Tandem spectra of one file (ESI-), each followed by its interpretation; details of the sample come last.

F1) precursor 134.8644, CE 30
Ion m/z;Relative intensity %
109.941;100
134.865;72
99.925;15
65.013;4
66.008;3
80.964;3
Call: Reads as inorganic or metal-containing ion. The spectrum may be mixed. tR 15.3 min.

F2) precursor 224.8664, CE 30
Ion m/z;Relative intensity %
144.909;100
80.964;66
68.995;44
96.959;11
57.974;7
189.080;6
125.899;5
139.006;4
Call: Reads as inorganic or metal-containing ion. tR 15.3 min.

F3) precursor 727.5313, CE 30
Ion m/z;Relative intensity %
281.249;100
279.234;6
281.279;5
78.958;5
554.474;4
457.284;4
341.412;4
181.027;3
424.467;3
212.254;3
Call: Ion formula probably C41H76O8P-. This scan alone may not settle the call. tR 15.3 min.

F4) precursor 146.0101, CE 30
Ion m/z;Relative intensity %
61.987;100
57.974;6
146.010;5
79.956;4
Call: Reads as inorganic or metal-containing ion. This scan alone may not settle the call. tR 15.3 min.

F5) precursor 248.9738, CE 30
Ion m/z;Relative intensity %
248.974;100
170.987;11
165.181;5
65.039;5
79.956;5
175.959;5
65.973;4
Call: Reads as inorganic or metal-containing ion. This scan alone may not settle the call. tR 15.3 min.

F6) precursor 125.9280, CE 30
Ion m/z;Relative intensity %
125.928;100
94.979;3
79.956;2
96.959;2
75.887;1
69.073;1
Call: Reads as inorganic or metal-containing ion. tR 15.3 min.

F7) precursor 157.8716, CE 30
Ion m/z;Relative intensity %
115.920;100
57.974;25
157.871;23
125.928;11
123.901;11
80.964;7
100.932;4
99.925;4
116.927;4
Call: Reads as inorganic or metal-containing ion. The spectrum may be mixed. tR 15.3 min.

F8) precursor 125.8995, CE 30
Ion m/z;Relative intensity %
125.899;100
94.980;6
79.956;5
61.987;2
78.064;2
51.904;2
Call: Reads as inorganic or metal-containing ion. The spectrum may be mixed. tR 15.3 min.

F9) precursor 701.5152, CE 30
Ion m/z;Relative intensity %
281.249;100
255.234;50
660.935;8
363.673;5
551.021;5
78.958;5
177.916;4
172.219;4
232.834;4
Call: Composition C39H74O8P-; not identified further. This scan alone may not settle the call. tR 15.3 min.

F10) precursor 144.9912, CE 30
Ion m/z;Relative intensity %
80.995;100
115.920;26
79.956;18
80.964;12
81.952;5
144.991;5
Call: Reads as inorganic or metal-containing ion. tR 15.3 min.

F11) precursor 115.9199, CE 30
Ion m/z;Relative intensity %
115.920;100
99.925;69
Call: Reads as inorganic or metal-containing ion. tR 15.3 min.

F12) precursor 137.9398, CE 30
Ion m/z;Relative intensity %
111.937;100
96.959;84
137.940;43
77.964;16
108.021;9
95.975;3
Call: Reads as inorganic or metal-containing ion. tR 15.3 min.

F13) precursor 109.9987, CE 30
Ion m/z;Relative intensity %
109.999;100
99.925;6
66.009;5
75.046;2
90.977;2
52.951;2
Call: Reads as inorganic or metal-containing ion. tR 15.3 min.

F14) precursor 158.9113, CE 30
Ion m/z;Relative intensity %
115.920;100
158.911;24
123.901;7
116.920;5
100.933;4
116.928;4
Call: Reads as inorganic or metal-containing ion. The spectrum may be mixed. tR 15.3 min.

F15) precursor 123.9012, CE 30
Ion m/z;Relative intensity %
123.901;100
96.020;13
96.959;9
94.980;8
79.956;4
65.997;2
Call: Reads as inorganic or metal-containing ion. This scan alone may not settle the call. tR 15.4 min.

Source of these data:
Species: Homo sapiens
MS platform: Thermo Q Exactive Orbitrap
Preparation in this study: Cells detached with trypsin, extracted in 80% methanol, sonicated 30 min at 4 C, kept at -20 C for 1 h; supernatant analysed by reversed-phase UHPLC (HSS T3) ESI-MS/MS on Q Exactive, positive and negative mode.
Run details: strain: 5637 bladder cancer cell line; method: negative mode, reversed phase; treatment: normoxia (control); time: 24 h; material: cultured cells
Dataset: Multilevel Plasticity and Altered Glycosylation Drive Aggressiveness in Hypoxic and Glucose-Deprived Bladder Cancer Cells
